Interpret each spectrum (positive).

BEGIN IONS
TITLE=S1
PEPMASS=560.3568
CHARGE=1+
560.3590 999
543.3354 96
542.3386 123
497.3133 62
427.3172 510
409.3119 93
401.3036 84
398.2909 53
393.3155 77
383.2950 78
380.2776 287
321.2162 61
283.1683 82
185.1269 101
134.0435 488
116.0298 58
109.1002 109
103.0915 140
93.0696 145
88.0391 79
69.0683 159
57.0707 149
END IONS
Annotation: The ion is C32H50NO7+. This scan alone may not settle the call. Observed at 560 s.

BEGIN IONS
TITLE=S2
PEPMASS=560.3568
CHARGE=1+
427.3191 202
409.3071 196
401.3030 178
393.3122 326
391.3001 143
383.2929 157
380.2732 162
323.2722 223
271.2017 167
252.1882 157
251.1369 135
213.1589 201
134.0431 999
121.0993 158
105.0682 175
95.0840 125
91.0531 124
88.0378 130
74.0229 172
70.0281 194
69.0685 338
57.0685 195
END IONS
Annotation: The ion is C32H50NO7+. This scan alone may not settle the call. Observed at 560 s.

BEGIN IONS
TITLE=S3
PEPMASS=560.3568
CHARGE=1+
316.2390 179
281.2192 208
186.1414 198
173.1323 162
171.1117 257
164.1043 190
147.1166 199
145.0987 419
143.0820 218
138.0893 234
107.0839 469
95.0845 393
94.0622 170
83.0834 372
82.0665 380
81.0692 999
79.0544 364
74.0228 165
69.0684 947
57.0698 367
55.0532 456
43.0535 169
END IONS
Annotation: Ion formula probably C32H50NO7+. Observed at 560 s.

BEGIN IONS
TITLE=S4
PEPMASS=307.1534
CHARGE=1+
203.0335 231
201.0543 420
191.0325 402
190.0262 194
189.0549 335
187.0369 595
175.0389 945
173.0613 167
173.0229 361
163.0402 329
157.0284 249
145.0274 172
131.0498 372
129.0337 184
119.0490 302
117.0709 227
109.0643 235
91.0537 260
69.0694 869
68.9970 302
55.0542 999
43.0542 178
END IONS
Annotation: C17H23O5+; most likely C17H22O5 as [M+H]+. No structure assigned. Estimated probability 0.89. Observed at 560 s.
Structure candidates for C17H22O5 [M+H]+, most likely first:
  15% CCCCCCCC1CC2=CC(=O)C(C(=O)O)=C(O)C2=CO1
  85% not listed
Annotated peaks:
  190.0262 C10H6O4+•
  189.0549 C11H9O3+
  175.0389 C10H7O3+
  145.0274 C9H5O2+
  131.0498 C9H7O+
  129.0337 C9H5O+
  119.0490 C8H7O+
  109.0643 C7H9O+
  91.0537 C7H7+
  69.0694 C5H9+
  68.9970 C3HO2+
  55.0542 C4H7+
  43.0542 C3H7+

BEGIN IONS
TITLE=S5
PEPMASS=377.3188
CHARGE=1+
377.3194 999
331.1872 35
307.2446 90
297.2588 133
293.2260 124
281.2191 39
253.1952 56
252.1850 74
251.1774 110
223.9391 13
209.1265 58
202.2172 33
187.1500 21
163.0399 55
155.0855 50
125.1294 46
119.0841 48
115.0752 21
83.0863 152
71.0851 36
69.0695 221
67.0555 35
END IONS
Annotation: Ion formula probably C28H41+. Observed at 561 s.

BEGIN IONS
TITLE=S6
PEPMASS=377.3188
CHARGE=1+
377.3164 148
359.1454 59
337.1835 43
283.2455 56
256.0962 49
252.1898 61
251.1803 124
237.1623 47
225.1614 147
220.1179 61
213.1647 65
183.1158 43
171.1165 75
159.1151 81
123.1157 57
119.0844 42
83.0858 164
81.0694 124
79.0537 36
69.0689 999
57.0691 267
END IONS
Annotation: The ion is C28H41+. Likely class: Steroids and steroid derivatives. This scan alone may not settle the call. Estimated probability 0.94. Observed at 561 s.
Annotated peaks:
  377.3164 C28H41+ (precursor)
  237.1623 C18H21+
  183.1158 C14H15+
  171.1165 C13H15+
  123.1157 C9H15+
  119.0844 C9H11+
  83.0858 C6H11+
  81.0694 C6H9+
  69.0689 C5H9+
  57.0691 C4H9+

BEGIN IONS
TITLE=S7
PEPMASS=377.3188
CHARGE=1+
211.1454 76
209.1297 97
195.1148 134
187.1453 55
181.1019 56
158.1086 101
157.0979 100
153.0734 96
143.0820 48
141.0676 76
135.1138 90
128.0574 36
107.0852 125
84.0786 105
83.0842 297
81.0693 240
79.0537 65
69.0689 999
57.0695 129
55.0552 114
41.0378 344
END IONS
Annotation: The ion is C28H41+. Likely class: Steroids and steroid derivatives. This scan alone may not settle the call. Estimated probability 0.93. Observed at 561 s.
Structure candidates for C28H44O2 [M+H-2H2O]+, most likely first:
  5% CC(C)C(C)C=CC(C)C1CC=C2C3=C(CCC21C)C1(C)CCC(O)CC1(O)CC3 (in silico)
  4% 5,6-Epoxyergosterol, CC(C)C(C)C=CC(C)C1CCC2C3=CC4OC45CC(O)CCC5(C)C3CCC21C
  4% CC1=C(C=CC2=CCCC3(C)C2CCC3C(C)C=CC(C)C(C)C)CC(O)CC1O
  87% not listed
Annotated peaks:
  158.1086 C12H14+•
  107.0852 C8H11+
  81.0693 C6H9+
  79.0537 C6H7+
  69.0689 C5H9+
  57.0695 C4H9+
  41.0378 C3H5+

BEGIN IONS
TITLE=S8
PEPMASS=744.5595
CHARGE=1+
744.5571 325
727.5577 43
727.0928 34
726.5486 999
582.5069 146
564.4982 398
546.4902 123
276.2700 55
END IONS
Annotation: Tentatively the lipid HexCer 35:2;O4 (C41H77NO10, [M+H]+). This scan alone may not settle the call. Estimated probability 0.60. Observed at 561 s.
Annotated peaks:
  744.5571 C41H78NO10+ (precursor)
  726.5486 C41H76NO9+
  582.5069 C35H68NO5+
  564.4982 C35H66NO4+

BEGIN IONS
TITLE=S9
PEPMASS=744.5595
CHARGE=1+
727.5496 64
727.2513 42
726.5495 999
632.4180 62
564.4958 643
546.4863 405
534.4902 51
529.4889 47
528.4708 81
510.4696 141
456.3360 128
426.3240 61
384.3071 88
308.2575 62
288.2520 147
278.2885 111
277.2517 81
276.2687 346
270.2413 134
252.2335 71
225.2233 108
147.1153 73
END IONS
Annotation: Tentatively the lipid HexCer 35:2;O4 (C41H77NO10, [M+H]+). Estimated probability 0.64. Observed at 561 s.
Annotated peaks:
  726.5495 C41H76NO9+
  564.4958 C35H66NO4+
  546.4863 C35H64NO3+
  308.2575 C19H34NO2+
  288.2520 C16H34NO3+
  277.2517 C19H33O+
  276.2687 C19H34N+
  270.2413 C16H32NO2+

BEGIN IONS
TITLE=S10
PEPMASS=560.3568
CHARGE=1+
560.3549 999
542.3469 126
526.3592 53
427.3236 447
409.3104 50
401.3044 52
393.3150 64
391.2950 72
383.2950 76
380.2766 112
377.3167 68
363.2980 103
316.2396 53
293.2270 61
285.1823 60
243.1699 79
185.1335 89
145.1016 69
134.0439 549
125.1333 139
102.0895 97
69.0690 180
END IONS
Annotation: Ion formula probably C32H50NO7+. Estimated probability 0.78. Observed at 561 s.
Annotated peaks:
  560.3549 C32H50NO7+ (precursor)
  542.3469 C32H48NO6+
  427.3236 C31H41N+•
  409.3104 C28H41O2+
  401.3044 C26H41O3+
  393.3150 C28H41O+
  383.2950 C26H39O2+
  293.2270 C22H29+
  145.1016 C11H13+
  134.0439 C4H8NO4+
  69.0690 C5H9+

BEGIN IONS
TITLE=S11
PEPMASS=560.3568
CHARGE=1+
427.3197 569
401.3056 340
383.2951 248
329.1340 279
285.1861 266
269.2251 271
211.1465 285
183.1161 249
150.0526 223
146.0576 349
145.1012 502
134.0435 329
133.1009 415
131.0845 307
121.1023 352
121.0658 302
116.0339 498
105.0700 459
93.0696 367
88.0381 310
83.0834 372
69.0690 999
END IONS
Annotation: Ion formula probably C32H50NO7+. Estimated probability 0.65. Observed at 561 s.
Annotated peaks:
  427.3197 C28H43O3+
  401.3056 C26H41O3+
  383.2951 C26H39O2+
  269.2251 C20H29+
  183.1161 C14H15+
  145.1012 C11H13+
  133.1009 C10H13+
  131.0845 C10H11+
  116.0339 C4H6NO3+
  105.0700 C8H9+
  93.0696 C7H9+
  69.0690 C5H9+

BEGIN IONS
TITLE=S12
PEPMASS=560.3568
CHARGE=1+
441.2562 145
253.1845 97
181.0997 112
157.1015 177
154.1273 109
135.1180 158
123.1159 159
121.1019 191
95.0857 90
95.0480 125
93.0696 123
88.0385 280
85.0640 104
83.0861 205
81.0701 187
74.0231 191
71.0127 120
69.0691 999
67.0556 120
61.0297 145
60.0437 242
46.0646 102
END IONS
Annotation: Ion formula probably C32H50NO7+. Estimated probability 0.55. Observed at 562 s.
Annotated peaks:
  157.1015 C12H13+
  123.1159 C9H15+
  121.1019 C9H13+
  95.0857 C7H11+
  93.0696 C7H9+
  88.0385 C3H6NO2+
  85.0640 C5H9O+
  83.0861 C6H11+
  81.0701 C6H9+
  74.0231 C2H4NO2+
  71.0127 C3H3O2+
  69.0691 C5H9+
  60.0437 C2H6NO+
  46.0646 C2H8N+

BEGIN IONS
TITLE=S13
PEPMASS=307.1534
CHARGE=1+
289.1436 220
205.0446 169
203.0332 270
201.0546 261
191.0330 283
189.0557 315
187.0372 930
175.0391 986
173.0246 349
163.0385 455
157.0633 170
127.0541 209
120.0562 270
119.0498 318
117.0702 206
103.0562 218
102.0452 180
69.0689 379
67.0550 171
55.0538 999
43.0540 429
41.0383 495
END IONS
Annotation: C17H23O5+; most likely C17H22O5 as [M+H]+. No structure assigned. Estimated probability 0.89. Observed at 562 s.
Structure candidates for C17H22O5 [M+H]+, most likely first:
  15% CCCCCCCC1CC2=CC(=O)C(C(=O)O)=C(O)C2=CO1
  85% not listed
Annotated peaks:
  289.1436 C17H21O4+
  191.0330 C10H7O4+
  175.0391 C10H7O3+
  163.0385 C9H7O3+
  127.0541 C10H7+
  120.0562 C8H8O+•
  119.0498 C8H7O+
  117.0702 C9H9+
  69.0689 C5H9+
  67.0550 C5H7+
  55.0538 C4H7+
  43.0540 C3H7+
  41.0383 C3H5+

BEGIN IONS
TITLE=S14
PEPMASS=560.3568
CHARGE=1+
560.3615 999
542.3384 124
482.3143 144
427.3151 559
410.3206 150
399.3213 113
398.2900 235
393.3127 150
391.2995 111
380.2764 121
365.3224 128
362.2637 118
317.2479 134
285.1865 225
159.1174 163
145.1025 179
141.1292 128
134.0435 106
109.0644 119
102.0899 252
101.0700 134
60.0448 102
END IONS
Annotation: Low-mass fragments fit 60.0448 C2H6NO+. No confident formula. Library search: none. Observed at 563 s.

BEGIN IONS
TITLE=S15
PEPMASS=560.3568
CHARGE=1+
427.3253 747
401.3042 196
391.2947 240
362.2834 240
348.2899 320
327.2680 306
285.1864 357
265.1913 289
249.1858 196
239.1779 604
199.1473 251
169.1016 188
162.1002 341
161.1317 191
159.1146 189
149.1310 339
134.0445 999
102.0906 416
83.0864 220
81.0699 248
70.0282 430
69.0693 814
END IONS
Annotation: Ion formula probably C32H50NO7+. Estimated probability 0.52. Observed at 563 s.
Annotated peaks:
  401.3042 C26H41O3+
  362.2834 C26H36N+
  348.2899 C22H38NO2+
  327.2680 C23H35O+
  199.1473 C15H19+
  169.1016 C13H13+
  161.1317 C12H17+
  134.0445 C4H8NO4+
  102.0906 C5H12NO+
  81.0699 C6H9+
  70.0282 C3H4NO+
  69.0693 C5H9+

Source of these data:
Organism: Penicillium atrosanguineum
Instrument: 6545 Q-TOF LC/MS
Study design: Penicillium atrosanguineum was grown on various growth media and carbon sources to find what triggers production of the radical phoenicin. Extracts were analysed by LC-MS and molecular networking.
Preparation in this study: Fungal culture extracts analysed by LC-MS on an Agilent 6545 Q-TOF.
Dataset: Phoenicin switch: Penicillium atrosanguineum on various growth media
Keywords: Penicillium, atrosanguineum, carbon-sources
